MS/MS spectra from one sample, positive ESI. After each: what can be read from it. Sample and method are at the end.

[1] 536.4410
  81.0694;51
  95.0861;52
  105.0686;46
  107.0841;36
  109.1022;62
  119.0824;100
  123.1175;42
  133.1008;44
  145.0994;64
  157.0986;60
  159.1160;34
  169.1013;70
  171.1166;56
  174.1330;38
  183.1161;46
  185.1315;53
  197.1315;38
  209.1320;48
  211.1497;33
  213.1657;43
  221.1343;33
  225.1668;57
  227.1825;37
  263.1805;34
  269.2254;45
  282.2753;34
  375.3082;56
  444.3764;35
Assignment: Low-mass fragments fit 171.1166 C13H15+, 169.1013 C13H13+, 159.1160 C12H15+, 133.1008 C10H13+, 95.0861 C7H11+, 81.0694 C6H9+. RT = 8.9 min

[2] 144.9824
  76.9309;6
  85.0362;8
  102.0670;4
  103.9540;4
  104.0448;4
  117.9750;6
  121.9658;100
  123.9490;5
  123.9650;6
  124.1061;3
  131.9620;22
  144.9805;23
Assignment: Reads as inorganic or metal-containing ion. RT = 8.8 min

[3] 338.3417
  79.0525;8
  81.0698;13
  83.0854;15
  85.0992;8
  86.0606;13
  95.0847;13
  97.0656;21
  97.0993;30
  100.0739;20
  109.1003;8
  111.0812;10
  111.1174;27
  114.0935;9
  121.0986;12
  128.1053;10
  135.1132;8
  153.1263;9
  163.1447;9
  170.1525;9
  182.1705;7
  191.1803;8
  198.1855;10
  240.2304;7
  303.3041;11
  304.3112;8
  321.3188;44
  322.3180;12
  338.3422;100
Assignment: The ion is C22H44NO+. This scan alone may not settle the call. RT = 7.9 min

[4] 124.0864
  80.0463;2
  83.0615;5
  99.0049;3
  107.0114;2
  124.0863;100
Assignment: The ion is C6H10N3+. This scan alone may not settle the call. RT = 8.7 min

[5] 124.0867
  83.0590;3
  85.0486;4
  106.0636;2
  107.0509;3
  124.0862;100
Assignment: The ion is C6H10N3+. This scan alone may not settle the call. RT = 9.1 min

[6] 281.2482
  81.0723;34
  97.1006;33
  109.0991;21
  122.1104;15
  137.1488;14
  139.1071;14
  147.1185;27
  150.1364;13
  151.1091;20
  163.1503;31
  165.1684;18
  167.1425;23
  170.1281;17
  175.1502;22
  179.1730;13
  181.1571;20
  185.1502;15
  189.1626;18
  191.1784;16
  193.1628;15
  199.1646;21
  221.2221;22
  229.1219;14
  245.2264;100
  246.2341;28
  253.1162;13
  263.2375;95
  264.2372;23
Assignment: The ion is C18H33O2+. Some main peaks are unassigned, so the spectrum may be mixed. RT = 6.5 min

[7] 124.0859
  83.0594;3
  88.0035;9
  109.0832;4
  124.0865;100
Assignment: The ion is C6H10N3+. This scan alone may not settle the call. RT = 8.1 min

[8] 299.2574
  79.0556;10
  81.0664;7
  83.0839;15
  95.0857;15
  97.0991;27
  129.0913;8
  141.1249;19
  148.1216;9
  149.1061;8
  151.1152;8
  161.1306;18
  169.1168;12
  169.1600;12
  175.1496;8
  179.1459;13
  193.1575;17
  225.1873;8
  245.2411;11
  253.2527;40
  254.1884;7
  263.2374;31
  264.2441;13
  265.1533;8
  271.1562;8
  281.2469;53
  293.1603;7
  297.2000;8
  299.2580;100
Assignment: The ion is C18H35O3+. RT = 5.7 min

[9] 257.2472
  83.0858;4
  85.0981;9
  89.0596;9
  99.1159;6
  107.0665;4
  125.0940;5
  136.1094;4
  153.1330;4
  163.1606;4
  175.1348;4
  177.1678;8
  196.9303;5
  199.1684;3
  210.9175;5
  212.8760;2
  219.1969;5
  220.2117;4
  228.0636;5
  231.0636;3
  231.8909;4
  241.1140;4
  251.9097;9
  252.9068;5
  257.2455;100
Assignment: Ion C16H33O2+, likely [M+H]+ of C16H32O2; structure open. RT = 6.9 min

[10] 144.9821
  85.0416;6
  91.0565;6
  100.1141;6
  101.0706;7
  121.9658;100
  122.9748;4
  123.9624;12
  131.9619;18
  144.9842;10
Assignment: Reads as inorganic or metal-containing ion. RT = 9.3 min

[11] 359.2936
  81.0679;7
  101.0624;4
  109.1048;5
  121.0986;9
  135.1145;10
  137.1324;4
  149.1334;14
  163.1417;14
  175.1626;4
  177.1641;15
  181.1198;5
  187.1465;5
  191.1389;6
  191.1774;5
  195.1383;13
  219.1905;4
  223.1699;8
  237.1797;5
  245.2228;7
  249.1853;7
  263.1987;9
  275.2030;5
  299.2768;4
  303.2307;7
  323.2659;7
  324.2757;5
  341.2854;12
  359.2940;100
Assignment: Best ion formula, uncertain: C24H39O2+. This scan alone may not settle the call. RT = 5.2 min

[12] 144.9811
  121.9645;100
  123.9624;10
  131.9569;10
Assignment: Reads as inorganic or metal-containing ion. RT = 8.2 min

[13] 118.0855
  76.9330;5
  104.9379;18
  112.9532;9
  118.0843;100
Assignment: Best ion formula, uncertain: C5H12NO2+. RT = 5.3 min

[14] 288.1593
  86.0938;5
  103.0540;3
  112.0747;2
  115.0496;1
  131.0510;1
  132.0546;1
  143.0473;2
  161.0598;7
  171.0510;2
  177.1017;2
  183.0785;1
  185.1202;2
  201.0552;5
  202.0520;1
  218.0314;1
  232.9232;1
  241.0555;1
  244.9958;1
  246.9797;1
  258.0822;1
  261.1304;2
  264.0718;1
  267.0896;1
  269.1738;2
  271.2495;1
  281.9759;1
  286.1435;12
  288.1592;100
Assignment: Ion C17H22NO3+, likely [M+H]+ of C17H21NO3; structure open. RT = 3.8 min

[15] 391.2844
  107.0861;7 [C8H11+]
  131.0851;6 [C10H11+]
  133.1019;5
  145.0968;6
  149.1279;7
  173.1245;4
  177.1609;5
  185.1270;5
  191.1358;5
  193.1248;6
  199.1527;6
  199.1656;6
  201.1642;5 [C15H21+]
  213.1632;8 [C16H21+]
  223.1416;5
  225.1624;8
  259.1623;4
  295.2479;5
  309.2586;70
  310.2632;10
  337.2581;17
  352.0814;6
  355.2632;100 [C24H35O2+]
  356.2676;15
  373.2292;7
  373.2737;31 [C24H37O3+]
  374.2852;11
  375.2809;5
Assignment: The ion is C24H39O4+. Class: Steroids and steroid derivatives. This scan alone may not settle the call. RT = 3.9 min

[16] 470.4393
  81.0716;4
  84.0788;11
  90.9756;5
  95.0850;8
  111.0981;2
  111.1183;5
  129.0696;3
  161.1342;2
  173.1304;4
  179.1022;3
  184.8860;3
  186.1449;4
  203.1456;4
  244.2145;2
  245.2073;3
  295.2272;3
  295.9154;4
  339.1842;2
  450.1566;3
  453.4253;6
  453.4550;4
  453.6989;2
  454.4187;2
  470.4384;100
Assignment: Low-mass fragments fit 129.0696 C10H9+, 95.0850 C7H11+. RT = 9.0 min

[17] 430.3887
  311.2947;62 [C20H39O2+]
  312.2979;11
  430.3894;100 [C25H52NO4+ (precursor)]
Assignment: Tentatively bis(2-hydroxyethyl)-methyl-(2-octadecanoyloxyethyl)azanium, CCCCCCCCCCCCCCCCCC(=O)OCC[N+](C)(CCO)CCO or a related isomer (C25H52NO4, [M]+). RT = 5.9 min.
Ranked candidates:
- bis(2-hydroxyethyl)-methyl-(2-octadecanoyloxyethyl)azanium, CCCCCCCCCCCCCCCCCC(=O)OCC[N+](C)(CCO)CCO as [M]+: 0.62
- 2-(2-prop-2-enoxyethoxy)ethyl octadecanoate, C=CCOCCOCCOC(=O)CCCCCCCCCCCCCCCCC as [M+NH4]+: 0.04
- 2-[2-[2-(methylamino)ethoxy]ethoxy]ethyl octadecanoate, CCCCCCCCCCCCCCCCCC(=O)OCCOCCOCCNC as [M+H]+: 0.03
- not listed: 0.31

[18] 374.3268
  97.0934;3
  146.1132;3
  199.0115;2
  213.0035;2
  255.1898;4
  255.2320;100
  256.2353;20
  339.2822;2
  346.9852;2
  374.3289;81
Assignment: Candidate ion formulas, none certain: C21H44NO4+ (score 0.15, explains 25%). RT = 4.5 min

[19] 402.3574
  283.2632;100 [C18H35O2+]
  284.2667;13
  285.2674;2
  402.3583;83 [C23H48NO4+ (precursor)]
Assignment: [M]+ of C23H48NO4; probably 2-hexadecanoyloxyethyl-bis(2-hydroxyethyl)-methylazanium, CCCCCCCCCCCCCCCC(=O)OCC[N+](C)(CCO)CCO or a near isomer. RT = 5.2 min.
Ranked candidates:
- 2-hexadecanoyloxyethyl-bis(2-hydroxyethyl)-methylazanium, CCCCCCCCCCCCCCCC(=O)OCC[N+](C)(CCO)CCO as [M]+: 0.70
- 2-[2-[2-(methylamino)ethoxy]ethoxy]ethyl hexadecanoate, CCCCCCCCCCCCCCCC(=O)OCCOCCOCCNC as [M+H]+: 0.03
- not listed: 0.27

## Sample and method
Organism or sample type: Homo sapiens
Acquired on: maXis
Study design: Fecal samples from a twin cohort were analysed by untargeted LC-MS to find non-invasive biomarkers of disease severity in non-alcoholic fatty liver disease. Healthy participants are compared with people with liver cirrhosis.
Material: feces
Clinical group: healthy
Extract: methanol-water (1:1)
Method: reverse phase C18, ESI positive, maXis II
Project: twin study
